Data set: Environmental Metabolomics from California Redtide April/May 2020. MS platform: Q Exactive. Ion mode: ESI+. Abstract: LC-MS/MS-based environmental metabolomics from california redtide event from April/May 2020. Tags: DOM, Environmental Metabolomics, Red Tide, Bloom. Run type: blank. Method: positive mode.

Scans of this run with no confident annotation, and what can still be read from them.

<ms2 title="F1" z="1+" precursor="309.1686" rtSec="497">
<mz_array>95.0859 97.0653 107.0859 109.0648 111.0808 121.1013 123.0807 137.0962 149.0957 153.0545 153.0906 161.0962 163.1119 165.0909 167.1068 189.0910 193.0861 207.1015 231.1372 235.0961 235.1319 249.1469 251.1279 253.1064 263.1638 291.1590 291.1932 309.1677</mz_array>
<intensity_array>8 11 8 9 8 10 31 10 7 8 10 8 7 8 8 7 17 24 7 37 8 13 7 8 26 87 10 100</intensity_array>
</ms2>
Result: Neutral losses: H2O to 291.1590, CH2O2 to 263.1638. Fragments with one fitting formula: 163.1119 C11H15O+, 161.0962 C11H13O+, 111.0808 C7H11O+, 109.0648 C7H9O+, 107.0859 C8H11+, 97.0653 C6H9O+, 95.0859 C7H11+. Formula: undetermined. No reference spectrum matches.

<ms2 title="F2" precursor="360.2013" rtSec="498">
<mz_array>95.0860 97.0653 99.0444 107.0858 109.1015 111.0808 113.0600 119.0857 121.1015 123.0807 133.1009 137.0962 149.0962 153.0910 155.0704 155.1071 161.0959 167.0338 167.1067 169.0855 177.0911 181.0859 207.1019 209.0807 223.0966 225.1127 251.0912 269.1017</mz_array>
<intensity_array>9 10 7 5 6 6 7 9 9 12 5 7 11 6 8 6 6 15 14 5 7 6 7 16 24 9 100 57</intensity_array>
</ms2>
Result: Best ion formula, uncertain: C17H30NO7+. Much of the strong signal is not assigned to this ion.

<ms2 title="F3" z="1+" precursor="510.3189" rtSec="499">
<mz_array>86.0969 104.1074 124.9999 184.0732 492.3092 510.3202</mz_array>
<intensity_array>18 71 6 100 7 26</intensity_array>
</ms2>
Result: Tentatively the lipid LPC 16:1;O (C24H48NO8P, [M+H]+). Estimated probability 0.95.
Peak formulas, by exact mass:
- 86.0969 = C5H12N+
- 104.1074 = C5H14NO+
- 124.9999 = C2H6O4P+
- 184.0732 = C5H15NO4P+
- 492.3092 = C24H47NO7P+ (H2O lost)
- 510.3202 = precursor

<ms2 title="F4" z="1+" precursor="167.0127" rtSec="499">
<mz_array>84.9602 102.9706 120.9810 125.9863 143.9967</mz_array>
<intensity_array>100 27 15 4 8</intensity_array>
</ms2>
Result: Reads as inorganic or metal-containing ion. Estimated probability 0.80.

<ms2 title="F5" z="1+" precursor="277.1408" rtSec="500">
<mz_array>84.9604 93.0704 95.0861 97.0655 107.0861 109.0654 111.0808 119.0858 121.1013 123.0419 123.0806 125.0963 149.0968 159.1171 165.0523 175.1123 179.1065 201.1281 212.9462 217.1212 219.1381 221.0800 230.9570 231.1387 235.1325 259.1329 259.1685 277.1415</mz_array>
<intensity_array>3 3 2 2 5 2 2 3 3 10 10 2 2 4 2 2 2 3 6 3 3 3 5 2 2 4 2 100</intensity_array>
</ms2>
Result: Ion C14H22NaO4+, likely [M+Na]+ of C14H22O4; structure open. Estimated probability 0.89.
Peak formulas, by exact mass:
- 93.0704 = C7H9+
- 95.0861 = C7H11+
- 97.0655 = C6H9O+
- 107.0861 = C8H11+
- 109.0654 = C7H9O+
- 111.0808 = C7H11O+
- 119.0858 = C9H11+
- 123.0419 = C5H8NaO2+
- 125.0963 = C8H13O+
- 149.0968 = C10H13O+
- 159.1171 = C12H15+
- 165.0523 = C7H10NaO3+
- 175.1123 = C12H15O+
- 179.1065 = C11H15O2+ (C3H7NaO2 lost)
- 201.1281 = C14H17O+ (H5NaO3 lost)
- 217.1212 = C12H18NaO2+ (C2H4O2 lost)
- 219.1381 = C14H19O2+ (H3NaO2 lost)
- 221.0800 = C10H14NaO4+ (C4H8 lost)
- 277.1415 = precursor

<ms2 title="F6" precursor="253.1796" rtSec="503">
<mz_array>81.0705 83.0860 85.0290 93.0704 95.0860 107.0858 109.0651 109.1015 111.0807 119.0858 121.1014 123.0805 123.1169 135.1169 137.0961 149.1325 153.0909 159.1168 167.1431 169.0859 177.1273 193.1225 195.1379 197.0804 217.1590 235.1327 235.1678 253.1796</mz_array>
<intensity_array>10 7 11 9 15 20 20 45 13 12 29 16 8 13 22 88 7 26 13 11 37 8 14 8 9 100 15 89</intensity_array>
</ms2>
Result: Ion formula C15H25O3+; adduct and structure open. Estimated probability 1.00.
Peak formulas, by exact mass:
- 81.0705 = C6H9+
- 83.0860 = C6H11+
- 85.0290 = C4H5O2+
- 93.0704 = C7H9+
- 95.0860 = C7H11+
- 107.0858 = C8H11+
- 109.0651 = C7H9O+
- 109.1015 = C8H13+
- 111.0807 = C7H11O+
- 119.0858 = C9H11+
- 123.1169 = C9H15+
- 135.1169 = C10H15+
- 149.1325 = C11H17+
- 153.0909 = C9H13O2+
- 159.1168 = C12H15+ (C3H10O3 lost)
- 167.1431 = C11H19O+ (C4H6O2 lost)
- 169.0859 = C9H13O3+ (C6H12 lost)
- 177.1273 = C12H17O+ (C3H8O2 lost)
- 193.1225 = C12H17O2+ (C3H8O lost)
- 195.1379 = C12H19O2+ (C3H6O lost)
- 217.1590 = C15H21O+ (2 H2O lost)
- 253.1796 = precursor

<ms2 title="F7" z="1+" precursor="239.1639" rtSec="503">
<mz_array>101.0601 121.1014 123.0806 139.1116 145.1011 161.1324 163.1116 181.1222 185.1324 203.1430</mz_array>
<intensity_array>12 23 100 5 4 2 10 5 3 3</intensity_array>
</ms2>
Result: Ion C14H23O3+, likely [M+H]+ of C14H22O3; structure open. Estimated probability 0.86.
Peak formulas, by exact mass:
- 101.0601 = C5H9O2+
- 139.1116 = C9H15O+
- 163.1116 = C11H15O+ (C3H8O2 lost)
- 181.1222 = C11H17O2+ (C3H6O lost)

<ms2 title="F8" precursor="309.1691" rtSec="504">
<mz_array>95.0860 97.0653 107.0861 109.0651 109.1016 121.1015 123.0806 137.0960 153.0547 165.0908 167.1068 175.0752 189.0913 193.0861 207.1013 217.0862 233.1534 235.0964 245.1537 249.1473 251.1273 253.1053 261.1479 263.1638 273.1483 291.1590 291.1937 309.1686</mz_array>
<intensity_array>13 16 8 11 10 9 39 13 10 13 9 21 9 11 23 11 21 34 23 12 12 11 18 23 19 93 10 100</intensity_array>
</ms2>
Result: Neutral losses: H2O to 291.1590, 2 H2O to 273.1483, CH2O2 to 263.1638, CH2O2 + H2O to 245.1537. Fragments with one fitting formula: 153.0547 C8H9O3+, 109.1016 C8H13+, 109.0651 C7H9O+, 107.0861 C8H11+, 97.0653 C6H9O+, 95.0860 C7H11+. Formula: undetermined. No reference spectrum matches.

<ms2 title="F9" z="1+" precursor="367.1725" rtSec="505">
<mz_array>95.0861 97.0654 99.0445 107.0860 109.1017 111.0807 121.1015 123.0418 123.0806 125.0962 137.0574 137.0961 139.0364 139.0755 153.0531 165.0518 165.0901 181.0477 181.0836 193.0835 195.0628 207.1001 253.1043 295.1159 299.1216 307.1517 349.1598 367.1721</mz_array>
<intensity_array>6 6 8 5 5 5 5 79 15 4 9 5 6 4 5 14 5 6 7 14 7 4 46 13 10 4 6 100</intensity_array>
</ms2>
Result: Best ion formula, uncertain: C17H28NaO7+. Estimated probability 0.56.
Peak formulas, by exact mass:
- 95.0861 = C7H11+
- 97.0654 = C6H9O+
- 99.0445 = C5H7O2+
- 107.0860 = C8H11+
- 109.1017 = C8H13+
- 111.0807 = C7H11O+
- 123.0418 = C5H8NaO2+
- 125.0962 = C8H13O+
- 137.0574 = C6H10NaO2+
- 139.0364 = C5H8NaO3+
- 139.0755 = C8H11O2+
- 153.0531 = C6H10NaO3+
- 165.0518 = C7H10NaO3+
- 181.0477 = C7H10NaO4+
- 181.0836 = C8H14NaO3+
- 193.0835 = C9H14NaO3+
- 195.0628 = C8H12NaO4+
- 207.1001 = C10H16NaO3+
- 295.1159 = C13H20NaO6+ (C4H8O lost)
- 307.1517 = C15H24NaO5+ (C2H4O2 lost)
- 367.1721 = precursor

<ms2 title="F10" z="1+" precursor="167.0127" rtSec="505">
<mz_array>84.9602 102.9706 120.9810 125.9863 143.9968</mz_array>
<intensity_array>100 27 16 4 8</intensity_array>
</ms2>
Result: Reads as inorganic or metal-containing ion. Estimated probability 0.80.

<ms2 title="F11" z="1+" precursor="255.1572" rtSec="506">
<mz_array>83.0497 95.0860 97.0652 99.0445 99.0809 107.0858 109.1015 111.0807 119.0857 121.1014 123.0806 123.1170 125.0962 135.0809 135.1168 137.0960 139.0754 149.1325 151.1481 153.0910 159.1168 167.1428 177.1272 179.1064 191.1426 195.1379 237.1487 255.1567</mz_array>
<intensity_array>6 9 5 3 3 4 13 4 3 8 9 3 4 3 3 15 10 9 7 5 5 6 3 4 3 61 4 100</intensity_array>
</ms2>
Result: Neutral losses: C2H4O2 to 195.1379. Fragments with one fitting formula: 151.1481 C11H19+, 149.1325 C11H17+, 135.1168 C10H15+, 125.0962 C8H13O+. Formula: undetermined. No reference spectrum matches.

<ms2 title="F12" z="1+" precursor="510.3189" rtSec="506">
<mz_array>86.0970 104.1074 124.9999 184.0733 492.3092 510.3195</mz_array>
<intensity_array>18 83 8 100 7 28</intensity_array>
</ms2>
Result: Tentatively the lipid LPC 16:1;O (C24H48NO8P, [M+H]+). Estimated probability 0.95.
Peak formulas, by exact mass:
- 86.0970 = C5H12N+
- 104.1074 = C5H14NO+
- 124.9999 = C2H6O4P+
- 184.0733 = C5H15NO4P+
- 492.3092 = C24H47NO7P+ (H2O lost)
- 510.3195 = precursor

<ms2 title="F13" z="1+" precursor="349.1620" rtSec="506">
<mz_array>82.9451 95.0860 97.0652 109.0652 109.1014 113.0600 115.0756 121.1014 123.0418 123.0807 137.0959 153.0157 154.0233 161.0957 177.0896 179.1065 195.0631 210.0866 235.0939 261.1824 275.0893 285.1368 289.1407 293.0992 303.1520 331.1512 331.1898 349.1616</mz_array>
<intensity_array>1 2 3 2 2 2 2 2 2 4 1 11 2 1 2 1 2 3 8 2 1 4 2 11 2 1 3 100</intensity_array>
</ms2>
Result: Ion C17H26NaO6+, likely [M+Na]+ of C17H26O6; structure open. Estimated probability 0.88.
Peak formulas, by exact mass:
- 95.0860 = C7H11+
- 97.0652 = C6H9O+
- 109.0652 = C7H9O+
- 109.1014 = C8H13+
- 113.0600 = C6H9O2+
- 115.0756 = C6H11O2+
- 123.0418 = C5H8NaO2+
- 153.0157 = C5H6NaO4+
- 161.0957 = C11H13O+
- 177.0896 = C9H14NaO2+
- 179.1065 = C11H15O2+
- 195.0631 = C8H12NaO4+
- 235.0939 = C11H16NaO4+
- 261.1824 = C15H26NaO2+ (C2O4 lost)
- 275.0893 = C13H16NaO5+ (C4H10O lost)
- 349.1616 = precursor

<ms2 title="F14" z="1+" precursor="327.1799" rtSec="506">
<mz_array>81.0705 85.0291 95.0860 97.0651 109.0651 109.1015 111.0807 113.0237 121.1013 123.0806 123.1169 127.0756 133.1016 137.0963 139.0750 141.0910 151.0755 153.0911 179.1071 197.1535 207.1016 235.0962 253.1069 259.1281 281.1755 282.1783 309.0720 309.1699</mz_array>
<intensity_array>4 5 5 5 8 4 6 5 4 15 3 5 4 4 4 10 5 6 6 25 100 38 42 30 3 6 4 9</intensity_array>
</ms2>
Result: Ion C17H27O6+, likely [M+H]+ of C17H26O6; structure open. Estimated probability 0.86.
Peak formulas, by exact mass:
- 85.0291 = C4H5O2+
- 95.0860 = C7H11+
- 97.0651 = C6H9O+
- 109.0651 = C7H9O+
- 109.1015 = C8H13+
- 111.0807 = C7H11O+
- 113.0237 = C5H5O3+
- 127.0756 = C7H11O2+
- 141.0910 = C8H13O2+
- 151.0755 = C9H11O2+
- 153.0911 = C9H13O2+
- 179.1071 = C11H15O2+
- 197.1535 = C12H21O2+
- 207.1016 = C12H15O3+
- 253.1069 = C13H17O5+ (C4H10O lost)
- 309.1699 = C17H25O5+ (H2O lost)

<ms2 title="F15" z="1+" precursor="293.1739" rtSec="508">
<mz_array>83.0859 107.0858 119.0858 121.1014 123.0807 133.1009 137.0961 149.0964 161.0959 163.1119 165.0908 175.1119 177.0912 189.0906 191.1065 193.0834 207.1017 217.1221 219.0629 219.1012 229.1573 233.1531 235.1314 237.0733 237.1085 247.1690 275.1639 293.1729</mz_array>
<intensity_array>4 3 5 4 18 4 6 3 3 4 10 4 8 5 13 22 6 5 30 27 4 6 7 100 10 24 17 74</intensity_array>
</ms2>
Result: Neutral losses: H2O to 275.1639, CH2O2 to 247.1690. Formula: undetermined. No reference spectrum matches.

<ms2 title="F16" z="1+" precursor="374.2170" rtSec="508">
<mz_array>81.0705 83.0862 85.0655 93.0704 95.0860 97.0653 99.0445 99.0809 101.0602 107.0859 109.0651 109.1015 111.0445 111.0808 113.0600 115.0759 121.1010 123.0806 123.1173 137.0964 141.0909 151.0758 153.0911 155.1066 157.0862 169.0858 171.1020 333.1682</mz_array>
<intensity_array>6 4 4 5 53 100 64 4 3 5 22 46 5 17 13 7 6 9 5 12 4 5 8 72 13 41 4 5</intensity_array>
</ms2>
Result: Ion C18H32NO7+, likely [M+NH4]+ of C18H28O7; structure open. Estimated probability 0.86.
Peak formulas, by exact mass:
- 81.0705 = C6H9+
- 93.0704 = C7H9+
- 95.0860 = C7H11+
- 97.0653 = C6H9O+
- 99.0445 = C5H7O2+
- 99.0809 = C6H11O+
- 107.0859 = C8H11+
- 109.0651 = C7H9O+
- 109.1015 = C8H13+
- 111.0445 = C6H7O2+
- 111.0808 = C7H11O+
- 113.0600 = C6H9O2+
- 115.0759 = C6H11O2+
- 123.1173 = C9H15+
- 141.0909 = C8H13O2+
- 151.0758 = C9H11O2+
- 153.0911 = C9H13O2+
- 155.1066 = C9H15O2+
- 157.0862 = C8H13O3+
- 169.0858 = C9H13O3+

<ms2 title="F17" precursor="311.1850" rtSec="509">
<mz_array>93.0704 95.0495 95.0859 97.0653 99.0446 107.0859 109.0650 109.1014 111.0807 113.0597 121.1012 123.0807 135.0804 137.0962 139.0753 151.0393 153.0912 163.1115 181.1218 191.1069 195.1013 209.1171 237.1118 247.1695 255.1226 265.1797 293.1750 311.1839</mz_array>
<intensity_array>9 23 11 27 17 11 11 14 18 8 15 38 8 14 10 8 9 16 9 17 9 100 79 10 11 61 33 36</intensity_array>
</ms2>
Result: Ion C17H27O5+, likely [M+H]+ of C17H26O5; structure open. Estimated probability 0.85.
Peak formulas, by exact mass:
- 93.0704 = C7H9+
- 95.0495 = C6H7O+
- 95.0859 = C7H11+
- 97.0653 = C6H9O+
- 99.0446 = C5H7O2+
- 107.0859 = C8H11+
- 109.0650 = C7H9O+
- 109.1014 = C8H13+
- 111.0807 = C7H11O+
- 113.0597 = C6H9O2+
- 135.0804 = C9H11O+
- 139.0753 = C8H11O2+
- 151.0393 = C8H7O3+
- 153.0912 = C9H13O2+
- 163.1115 = C11H15O+
- 191.1069 = C12H15O2+
- 195.1013 = C11H15O3+
- 209.1171 = C12H17O3+
- 247.1695 = C16H23O2+ (CH2O2 + H2O lost)
- 255.1226 = C13H19O5+ (C4H8 lost)
- 265.1797 = C16H25O3+ (CH2O2 lost)
- 293.1750 = C17H25O4+ (H2O lost)
- 311.1839 = precursor

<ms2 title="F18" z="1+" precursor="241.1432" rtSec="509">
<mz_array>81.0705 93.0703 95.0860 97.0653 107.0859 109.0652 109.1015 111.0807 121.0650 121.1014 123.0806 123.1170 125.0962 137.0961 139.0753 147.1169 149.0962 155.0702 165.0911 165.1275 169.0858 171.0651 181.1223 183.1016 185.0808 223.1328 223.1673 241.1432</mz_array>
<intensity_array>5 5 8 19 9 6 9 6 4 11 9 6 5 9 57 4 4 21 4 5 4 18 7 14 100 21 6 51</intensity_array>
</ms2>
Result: Ion C13H21O4+, likely [M+H]+ of C13H20O4; structure open. Estimated probability 0.89.
Peak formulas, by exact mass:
- 81.0705 = C6H9+
- 93.0703 = C7H9+
- 95.0860 = C7H11+
- 97.0653 = C6H9O+
- 107.0859 = C8H11+
- 109.0652 = C7H9O+
- 109.1015 = C8H13+
- 111.0807 = C7H11O+
- 121.0650 = C8H9O+
- 123.1170 = C9H15+
- 125.0962 = C8H13O+
- 139.0753 = C8H11O2+
- 147.1169 = C11H15+ (C2H6O4 lost)
- 155.0702 = C8H11O3+ (C5H10O lost)
- 165.0911 = C10H13O2+ (C3H8O2 lost)
- 165.1275 = C11H17O+ (C2H4O3 lost)
- 169.0858 = C9H13O3+ (C4H8O lost)
- 171.0651 = C8H11O4+ (C5H10 lost)
- 181.1223 = C11H17O2+ (C2H4O2 lost)
- 183.1016 = C10H15O3+ (C3H6O lost)
- 185.0808 = C9H13O4+ (C4H8 lost)
- 223.1328 = C13H19O3+ (H2O lost)
- 241.1432 = precursor

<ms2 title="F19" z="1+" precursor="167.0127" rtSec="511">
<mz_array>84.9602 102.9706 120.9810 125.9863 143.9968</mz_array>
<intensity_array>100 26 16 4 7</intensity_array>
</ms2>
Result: Reads as inorganic or metal-containing ion. Estimated probability 0.80.
